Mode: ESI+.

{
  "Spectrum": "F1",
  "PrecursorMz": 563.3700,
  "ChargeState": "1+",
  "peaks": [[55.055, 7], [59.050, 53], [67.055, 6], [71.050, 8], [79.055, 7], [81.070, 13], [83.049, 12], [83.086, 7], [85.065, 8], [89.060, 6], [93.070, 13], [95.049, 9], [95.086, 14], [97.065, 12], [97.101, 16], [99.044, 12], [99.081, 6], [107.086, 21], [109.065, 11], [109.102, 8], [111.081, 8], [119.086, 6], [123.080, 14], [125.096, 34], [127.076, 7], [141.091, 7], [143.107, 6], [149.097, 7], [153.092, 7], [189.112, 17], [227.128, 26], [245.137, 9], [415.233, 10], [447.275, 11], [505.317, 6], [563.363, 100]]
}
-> Low-mass fragments fit 149.097 C10H13O+, 119.086 C9H11+, 111.081 C7H11O+, 109.102 C8H13+, 107.086 C8H11+, 97.101 C7H13+, 95.086 C7H11+, 93.070 C7H9+, 89.060 C4H9O2+, 83.086 C6H11+, 81.070 C6H9+, 79.055 C6H7+, 71.050 C4H7O+, 67.055 C5H7+, 59.050 C3H7O+, 55.055 C4H7+. Candidate ion formulas, none certain: C31H51N2O7+ (score 0.15, explains 100%); C36H51O5+ (score 0.09, explains 92%). Observed at 3.3 min.

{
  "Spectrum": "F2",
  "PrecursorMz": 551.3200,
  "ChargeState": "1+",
  "peaks": [[59.050, 28, "C3H7O+"], [81.070, 47, "C6H9+"], [83.049, 24, "C5H7O+"], [83.086, 23, "C6H11+"], [89.060, 36, "C4H9O2+"], [93.070, 38, "C7H9+"], [95.049, 22, "C6H7O+"], [95.086, 51, "C7H11+"], [97.065, 23, "C6H9O+"], [97.101, 24, "C7H13+"], [99.044, 57, "C5H7O2+"], [107.086, 48, "C8H11+"], [109.065, 29, "C7H9O+"], [109.101, 38, "C8H13+"], [111.080, 25, "C7H11O+"], [121.101, 27, "C9H13+"], [123.042, 70, "C5H8NaO2+"], [123.080, 23, "C8H11O+"], [125.096, 63, "C8H13O+"], [133.101, 31, "C10H13+"], [135.080, 34, "C9H11O+"], [143.107, 23, "C8H15O2+"], [149.060, 38, "C9H9O2+"], [149.096, 24, "C10H13O+"], [151.074, 27, "C7H12NaO2+"], [163.112, 31, "C11H15O+"], [165.090, 29, "C10H13O2+"], [191.105, 26, "C10H16NaO2+"], [225.110, 32, "C10H18NaO4+"], [235.095, 40], [251.125, 62, "C12H20NaO4+"], [309.166, 24, "C15H26NaO5+"], [325.144, 25], [335.182, 100, "C17H28NaO5+"], [338.231, 70], [551.324, 83, "precursor"]]
}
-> Best ion formula, uncertain: C28H48NaO9+. This ion alone may not settle the call. (p = 0.53). Observed at 3.3 min.

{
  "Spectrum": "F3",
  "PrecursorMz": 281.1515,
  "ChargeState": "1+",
  "peaks": [[55.055, 5, "C4H7+"], [67.055, 7, "C5H7+"], [71.086, 7, "C5H11+"], [81.070, 12, "C6H9+"], [91.054, 6, "C7H7+"], [93.070, 8, "C7H9+"], [95.049, 7, "C6H7O+"], [95.086, 12, "C7H11+"], [99.081, 6, "C6H11O+"], [105.070, 6, "C8H9+"], [107.049, 80, "C7H7O+"], [107.085, 7, "C8H11+"], [108.052, 6], [109.028, 7, "C6H5O2+"], [109.101, 7, "C8H13+"], [117.070, 34, "C9H9+"], [121.065, 8, "C8H9O+"], [123.044, 28, "C7H7O2+"], [129.070, 6, "C10H9+"], [131.086, 11, "C10H11+"], [133.065, 87, "C9H9O+"], [134.068, 9], [145.065, 9, "C10H9O+"], [147.081, 31, "C10H11O+"], [163.076, 9, "C10H11O2+"], [171.117, 13, "C13H15+"], [187.112, 25, "C13H15O+ (loss of C6H6O)"], [197.060, 12, "C13H9O2+ (loss of C6H12)"], [199.075, 18, "C13H11O2+ (loss of C6H10)"], [211.075, 100, "C14H11O2+ (loss of C5H10)"], [212.079, 17], [213.091, 24, "C14H13O2+ (loss of C5H8)"], [225.091, 26, "C15H13O2+ (loss of C4H8)"], [239.107, 15, "C16H15O2+ (loss of C3H6)"], [263.165, 6], [281.153, 68, "precursor"]]
}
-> Likely formula C19H20O2 ([M+H]+, ion C19H21O2+). (p = 0.85). Observed at 3.3 min.
Structure candidates for C19H20O2 [M+H]+, most likely first: Oc1ccc2cc1Oc1ccc(cc1)CCCC=CCC2 46%; something else 54%

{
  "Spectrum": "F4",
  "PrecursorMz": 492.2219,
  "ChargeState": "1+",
  "peaks": [[55.055, 9, "C4H7+"], [59.049, 8, "C3H7O+"], [71.050, 11, "C4H7O+"], [81.070, 12, "C6H9+"], [83.049, 12, "C5H7O+"], [85.065, 11, "C5H9O+"], [89.060, 22, "C4H9O2+"], [93.070, 15, "C7H9+"], [95.049, 9, "C6H7O+"], [95.086, 14, "C7H11+"], [97.101, 12, "C7H13+"], [99.044, 18, "C5H7O2+"], [107.086, 16, "C8H11+"], [109.065, 14, "C7H9O+"], [109.101, 14, "C8H13+"], [111.080, 9, "C7H11O+"], [119.086, 9, "C9H11+"], [121.101, 10, "C9H13+"], [123.080, 10, "C8H11O+"], [125.096, 26, "C8H13O+"], [133.101, 11, "C10H13+"], [135.080, 9, "C9H11O+"], [135.117, 9, "C10H15+"], [145.102, 9, "C11H13+"], [149.024, 51, "C8H5O3+"], [149.060, 100, "C9H9O2+"], [149.096, 9, "C10H13O+"], [163.112, 11, "C11H15O+"], [175.111, 20, "C12H15O+"], [189.111, 12], [193.086, 28, "C11H13O3+"], [227.128, 11, "C12H19O4+"], [245.136, 8], [249.110, 98], [267.121, 9], [305.135, 40]]
}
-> Likely formula C25H30O9 ([M+NH4]+, ion C25H34NO9+). A better scan would help confirm this. (p = 0.76). Observed at 3.3 min.

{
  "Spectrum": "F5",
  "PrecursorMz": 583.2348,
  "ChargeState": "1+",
  "peaks": [[59.050, 29, "C3H7O+"], [71.050, 32, "C4H7O+"], [81.070, 34, "C6H9+"], [83.049, 33, "C5H7O+"], [85.065, 25, "C5H9O+"], [93.070, 33, "C7H9+"], [95.049, 77, "C6H7O+"], [95.086, 46, "C7H11+"], [99.044, 63, "C5H7O2+"], [105.070, 26, "C8H9+"], [107.086, 41, "C8H11+"], [109.065, 40, "C7H9O+"], [109.102, 31, "C8H13+"], [117.070, 28, "C9H9+"], [119.086, 29, "C9H11+"], [123.042, 34, "C5H8NaO2+"], [123.081, 38, "C8H11O+"], [125.060, 25, "C7H9O2+"], [125.096, 53, "C8H13O+"], [127.075, 26, "C7H11O2+"], [131.085, 32, "C10H11+"], [133.101, 26, "C10H13+"], [135.081, 35, "C9H11O+"], [137.096, 26, "C9H13O+"], [143.086, 75, "C11H11+"], [143.106, 46, "C8H15O2+"], [147.081, 29, "C10H11O+"], [149.096, 29, "C10H13O+"], [155.107, 26, "C9H15O2+"], [159.117, 30, "C12H15+"], [201.128, 67, "C14H17O+"], [403.174, 34, "C20H28NaO7+"], [463.193, 54], [523.216, 73, "C24H36NaO11+ (loss of C2H4O2)"], [524.217, 27], [583.236, 100, "precursor"]]
}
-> Likely formula C26H40O13 ([M+Na]+, ion C26H40NaO13+). This ion alone may not settle the call. (p = 0.80). Observed at 3.3 min.

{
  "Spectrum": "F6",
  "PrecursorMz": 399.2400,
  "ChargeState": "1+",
  "peaks": [[55.055, 28, "C4H7+"], [67.055, 57, "C5H7+"], [71.050, 22, "C4H7O+"], [81.070, 34, "C6H9+"], [83.049, 22, "C5H7O+"], [83.086, 28, "C6H11+"], [85.065, 25, "C5H9O+"], [93.070, 34, "C7H9+"], [95.086, 36, "C7H11+"], [97.101, 54, "C7H13+"], [99.044, 78, "C5H7O2+"], [101.060, 20, "C5H9O2+"], [107.085, 40, "C8H11+"], [109.065, 20, "C7H9O+"], [109.101, 87, "C8H13+"], [111.080, 25, "C7H11O+"], [119.086, 22, "C9H11+"], [121.101, 19, "C9H13+"], [123.081, 27, "C8H11O+"], [125.096, 80, "C8H13O+"], [133.101, 27, "C10H13+"], [135.080, 19, "C9H11O+"], [137.096, 20, "C9H13O+"], [143.107, 19, "C8H15O2+"], [147.117, 23, "C11H15+"], [149.060, 18, "C9H9O2+"], [155.106, 24, "C9H15O2+"], [173.118, 18, "C9H17O3+"], [183.102, 19, "C10H15O3+"], [189.112, 47, "C9H17O4+"], [193.122, 35, "C12H17O2+"], [209.117, 26, "C12H17O3+"], [211.133, 18, "C12H19O3+"], [227.128, 37, "C12H19O4+"], [365.234, 23], [399.238, 100, "precursor"]]
}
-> Best ion formula, uncertain: C21H35O7+. A better scan would help confirm this. (p = 0.74). Observed at 3.3 min.

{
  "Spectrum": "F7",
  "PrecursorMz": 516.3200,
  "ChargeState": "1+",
  "peaks": [[55.055, 27, "C4H7+"], [59.050, 46, "C3H7O+"], [71.050, 67, "C4H7O+"], [81.070, 41, "C6H9+"], [83.049, 39, "C5H7O+"], [85.065, 38, "C5H9O+"], [93.070, 44, "C7H9+"], [95.049, 46, "C6H7O+"], [95.086, 47, "C7H11+"], [97.065, 35, "C6H9O+"], [99.044, 100, "C5H7O2+"], [99.081, 31, "C6H11O+"], [107.086, 54, "C8H11+"], [109.065, 39, "C7H9O+"], [109.101, 39, "C8H13+"], [111.080, 32, "C7H11O+"], [119.086, 28, "C9H11+"], [121.101, 35, "C9H13+"], [123.081, 41, "C8H11O+"], [125.060, 25, "C7H9O2+"], [125.096, 73, "C8H13O+"], [127.075, 24, "C7H11O2+"], [133.101, 27, "C10H13+"], [137.096, 29, "C9H13O+"], [141.091, 24, "C8H13O2+"], [143.107, 30, "C8H15O2+"], [145.101, 32, "C11H13+"], [149.096, 32, "C10H13O+"], [151.112, 30, "C10H15O+"], [161.096, 24, "C11H13O+"], [163.112, 34, "C11H15O+"], [165.091, 30, "C10H13O2+"], [167.107, 26, "C10H15O2+"], [183.101, 38, "C10H15O3+"], [227.127, 79, "C12H19O4+"], [293.174, 26, "C17H25O4+"]]
}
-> Best ion formula, uncertain: C26H46NO9+. (p = 0.51). Observed at 3.3 min.
Structure candidates for C26H42O9 [M+NH4]+, most likely first: Pseudomonic acid D, CC(=CC(=O)OCCCCC=CCCC(=O)O)CC1OCC(CC2OC2C(C)C(C)O)C(O)C1O 43%; something else 57%

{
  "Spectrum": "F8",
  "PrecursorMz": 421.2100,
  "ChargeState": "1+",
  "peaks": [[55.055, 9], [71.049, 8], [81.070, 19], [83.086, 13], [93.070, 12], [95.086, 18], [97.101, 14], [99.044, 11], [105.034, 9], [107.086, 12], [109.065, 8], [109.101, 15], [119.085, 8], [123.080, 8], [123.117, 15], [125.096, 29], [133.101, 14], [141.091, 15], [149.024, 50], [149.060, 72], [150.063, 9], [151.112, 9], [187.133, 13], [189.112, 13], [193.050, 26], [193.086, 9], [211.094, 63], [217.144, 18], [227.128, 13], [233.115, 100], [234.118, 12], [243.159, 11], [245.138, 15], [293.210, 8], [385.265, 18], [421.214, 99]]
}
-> Low-mass fragments fit 133.101 C10H13+, 123.117 C9H15+, 119.085 C9H11+, 109.101 C8H13+, 107.086 C8H11+, 97.101 C7H13+, 95.086 C7H11+, 93.070 C7H9+, 83.086 C6H11+, 81.070 C6H9+, 55.055 C4H7+. Observed at 3.3 min.

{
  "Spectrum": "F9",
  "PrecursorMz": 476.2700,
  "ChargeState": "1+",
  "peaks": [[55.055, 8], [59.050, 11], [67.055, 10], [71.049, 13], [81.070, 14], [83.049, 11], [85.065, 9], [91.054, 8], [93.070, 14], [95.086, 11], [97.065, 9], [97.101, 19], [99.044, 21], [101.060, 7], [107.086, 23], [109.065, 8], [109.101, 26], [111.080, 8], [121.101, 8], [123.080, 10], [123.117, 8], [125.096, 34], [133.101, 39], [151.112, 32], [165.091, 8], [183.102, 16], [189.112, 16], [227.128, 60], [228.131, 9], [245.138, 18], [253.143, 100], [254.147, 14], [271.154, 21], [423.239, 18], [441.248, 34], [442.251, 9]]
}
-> Low-mass fragments fit 133.101 C10H13+, 123.117 C9H15+, 121.101 C9H13+, 109.101 C8H13+, 107.086 C8H11+, 97.101 C7H13+, 95.086 C7H11+, 93.070 C7H9+, 91.054 C7H7+, 81.070 C6H9+, 67.055 C5H7+, 59.050 C3H7O+, 55.055 C4H7+. Observed at 3.3 min.

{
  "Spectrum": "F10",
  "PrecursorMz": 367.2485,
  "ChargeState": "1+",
  "peaks": [[55.055, 17, "C4H7+"], [57.070, 14, "C4H9+"], [67.055, 17, "C5H7+"], [71.049, 14, "C4H7O+"], [79.054, 18, "C6H7+"], [81.070, 21, "C6H9+"], [85.065, 16, "C5H9O+"], [91.054, 16, "C7H7+"], [93.070, 24, "C7H9+"], [95.086, 15, "C7H11+"], [97.101, 13, "C7H13+"], [99.044, 52, "C5H7O2+"], [105.070, 18, "C8H9+"], [107.049, 26, "C7H7O+"], [107.086, 34, "C8H11+"], [109.101, 17, "C8H13+"], [119.086, 19, "C9H11+"], [121.101, 16, "C9H13+"], [123.080, 13, "C8H11O+"], [125.096, 19, "C8H13O+"], [131.086, 12, "C10H11+"], [133.101, 22, "C10H13+"], [135.080, 11, "C9H11O+"], [137.096, 19, "C9H13O+"], [145.101, 12, "C11H13+"], [147.117, 18, "C11H15+"], [149.096, 35, "C10H13O+"], [159.117, 13, "C12H15+"], [163.112, 17, "C11H15O+"], [165.091, 11, "C10H13O2+"], [175.112, 12, "C12H15O+"], [180.990, 44], [191.143, 16, "C13H19O+"], [275.200, 100, "C18H27O2+ (loss of C3H8O3)"], [276.204, 19], [349.238, 26, "C21H33O4+ (loss of H2O)"]]
}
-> Tentatively the lipid MG 18:4;O (C21H34O5, [M+H]+). (p = 0.68). Observed at 3.2 min.

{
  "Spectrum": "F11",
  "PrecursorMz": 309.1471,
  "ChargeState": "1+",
  "peaks": [[81.070, 11, "C6H9+"], [91.054, 12, "C7H7+"], [93.070, 16, "C7H9+"], [95.086, 13, "C7H11+"], [99.044, 14, "C5H7O2+"], [99.080, 9, "C6H11O+"], [105.070, 23, "C8H9+"], [107.049, 51, "C7H7O+"], [107.086, 11, "C8H11+"], [109.065, 10, "C7H9O+"], [117.070, 9, "C9H9+"], [119.085, 9, "C9H11+"], [123.080, 11, "C8H11O+"], [131.049, 12, "C9H7O+"], [131.086, 14, "C10H11+"], [133.065, 57, "C9H9O+"], [135.080, 10, "C9H11O+"], [137.060, 69, "C8H9O2+"], [147.044, 13, "C9H7O2+"], [147.081, 20, "C10H11O+"], [149.060, 12, "C9H9O2+"], [157.065, 12, "C11H9O+"], [161.060, 46, "C10H9O2+"], [162.068, 74, "C10H10O2+•"], [163.075, 22, "C10H11O2+"], [175.075, 10, "C11H11O2+"], [185.096, 19, "C13H13O+"], [193.122, 10, "C12H17O2+"], [229.086, 13, "C14H13O3+ (loss of C6H8)"], [235.075, 23, "C16H11O2+ (loss of C4H10O)"], [249.185, 17], [255.101, 11, "C16H15O3+ (loss of C4H6)"], [267.101, 28, "C17H15O3+ (loss of C3H6)"], [273.184, 15], [291.195, 33], [309.148, 100, "precursor"]]
}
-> Best ion formula, uncertain: C20H21O3+. (p = 0.81). Observed at 3.3 min.
Structure candidates for C20H22O4 [M+H-H2O]+, most likely first: Galeon, COc1cc2ccc1Oc1cc(ccc1O)CCC(=O)CCCC2 11%; something else 89%

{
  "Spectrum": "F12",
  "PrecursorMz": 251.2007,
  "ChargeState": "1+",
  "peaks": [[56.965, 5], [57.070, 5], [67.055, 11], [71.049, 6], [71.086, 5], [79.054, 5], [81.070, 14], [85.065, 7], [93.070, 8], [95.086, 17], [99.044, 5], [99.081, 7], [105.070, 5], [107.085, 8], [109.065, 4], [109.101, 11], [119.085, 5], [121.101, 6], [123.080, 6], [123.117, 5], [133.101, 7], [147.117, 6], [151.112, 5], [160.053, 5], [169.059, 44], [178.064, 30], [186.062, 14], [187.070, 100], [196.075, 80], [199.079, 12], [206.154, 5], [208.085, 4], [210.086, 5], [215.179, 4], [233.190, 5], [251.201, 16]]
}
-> Composition C16H27O2+; not identified further. Some main peaks are unassigned, so the spectrum may be mixed. Observed at 3.3 min.

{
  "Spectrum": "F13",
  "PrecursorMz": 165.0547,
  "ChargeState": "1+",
  "peaks": [[83.061, 2], [100.025, 1], [105.034, 2, "C7H5O+ (loss of C2H4O2)"], [106.037, 2], [107.060, 1], [119.086, 1], [121.028, 53, "C7H5O2+ (loss of C2H4O)"], [122.032, 4], [123.080, 1], [124.087, 23], [125.071, 2], [148.087, 2], [165.055, 100, "precursor"]]
}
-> Best ion formula, uncertain: C9H9O3+. (p = 0.67). Observed at 3.3 min.

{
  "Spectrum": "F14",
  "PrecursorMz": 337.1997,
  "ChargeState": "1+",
  "peaks": [[67.054, 5, "C5H7+"], [71.049, 5, "C4H7O+"], [71.086, 4, "C5H11+"], [81.070, 8, "C6H9+"], [85.065, 7, "C5H9O+"], [93.070, 6, "C7H9+"], [95.049, 6, "C6H7O+"], [95.086, 11, "C7H11+"], [97.065, 5, "C6H9O+"], [99.044, 6, "C5H7O2+"], [99.080, 5, "C6H11O+"], [105.070, 6, "C8H9+"], [107.085, 8, "C8H11+"], [109.065, 10, "C7H9O+"], [109.101, 7, "C8H13+"], [113.060, 8, "C6H9O2+"], [119.086, 5, "C9H11+"], [121.101, 5, "C9H13+"], [123.081, 7, "C8H11O+"], [125.096, 9, "C8H13O+"], [127.112, 4, "C8H15O+"], [133.101, 5, "C10H13+"], [135.080, 5, "C9H11O+"], [137.060, 10, "C8H9O2+"], [143.107, 5, "C8H15O2+"], [149.060, 5, "C9H9O2+"], [149.096, 5, "C10H13O+"], [153.092, 4, "C9H13O2+"], [163.112, 5, "C11H15O+"], [197.153, 13, "C12H21O2+"], [291.196, 5, "C18H27O3+ (loss of CH2O2)"], [301.180, 6, "C19H25O3+ (loss of 2 H2O)"], [318.138, 12], [319.195, 7], [319.226, 7], [337.199, 100, "precursor"]]
}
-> Composition C19H29O5+; not identified further. A better scan would help confirm this. (p = 0.95). Observed at 3.3 min.

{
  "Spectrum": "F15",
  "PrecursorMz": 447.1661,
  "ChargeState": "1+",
  "peaks": [[55.055, 6, "C4H7+"], [59.050, 9, "C3H7O+"], [67.055, 7, "C5H7+"], [71.049, 8, "C4H7O+"], [81.070, 16, "C6H9+"], [83.086, 11, "C6H11+"], [85.065, 6, "C5H9O+"], [89.060, 21, "C4H9O2+"], [93.070, 12, "C7H9+"], [95.086, 8, "C7H11+"], [97.101, 18, "C7H13+"], [99.044, 15, "C5H7O2+"], [105.034, 15, "C7H5O+"], [107.086, 11, "C8H11+"], [109.065, 6, "C7H9O+"], [109.101, 9, "C8H13+"], [111.080, 8, "C7H11O+"], [123.081, 7, "C8H11O+"], [123.117, 29, "C9H15+"], [125.096, 33, "C8H13O+"], [133.101, 15, "C10H13+"], [143.107, 6, "C8H15O2+"], [149.024, 42, "C8H5O3+"], [149.060, 100, "C9H9O2+"], [149.096, 8, "C10H13O+"], [150.063, 11], [151.112, 9, "C10H15O+"], [153.091, 7, "C9H13O2+"], [171.102, 9, "C9H15O3+"], [187.133, 21, "C10H19O3+"], [189.112, 31, "C9H17O4+"], [193.086, 14, "C11H13O3+"], [227.128, 50, "C12H19O4+"], [243.159, 37], [245.138, 55, "C12H21O5+"], [413.254, 34]]
}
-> Best ion formula, uncertain: C23H27O9+. This ion alone may not settle the call. (p = 0.83). Observed at 3.3 min.

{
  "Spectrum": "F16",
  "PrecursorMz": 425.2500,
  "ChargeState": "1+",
  "peaks": [[55.055, 3, "C4H7+"], [67.055, 3, "C5H7+"], [69.070, 3, "C5H9+"], [71.049, 5, "C4H7O+"], [81.070, 6, "C6H9+"], [83.049, 5, "C5H7O+"], [83.086, 4, "C6H11+"], [93.070, 7, "C7H9+"], [95.049, 5, "C6H7O+"], [95.086, 8, "C7H11+"], [97.065, 3, "C6H9O+"], [99.044, 8, "C5H7O2+"], [101.060, 5, "C5H9O2+"], [102.091, 5], [107.086, 6, "C8H11+"], [109.065, 5, "C7H9O+"], [109.101, 5, "C8H13+"], [111.081, 5, "C7H11O+"], [121.101, 4, "C9H13+"], [123.080, 6, "C8H11O+"], [125.096, 7, "C8H13O+"], [127.075, 4, "C7H11O2+"], [127.112, 6, "C8H15O+"], [135.081, 5, "C9H11O+"], [135.117, 5, "C10H15+"], [149.060, 6, "C9H9O2+"], [149.096, 4, "C10H13O+"], [153.091, 4, "C9H13O2+"], [155.107, 4, "C9H15O2+"], [159.044, 12, "C10H7O2+"], [163.112, 7, "C11H15O+"], [183.102, 4, "C10H15O3+"], [209.116, 4], [227.127, 5, "C12H19O4+"], [275.128, 7], [425.253, 100, "precursor"]]
}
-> Best ion formula, uncertain: C23H37O7+. A better scan would help confirm this. (p = 0.68). Observed at 3.3 min.

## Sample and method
Organism or sample type: Homo sapiens
Instrument: Q Exactive
Method: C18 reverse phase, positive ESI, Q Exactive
Time: day 5
Extract: ethanol-water (9:1)
Material: arm skin swab
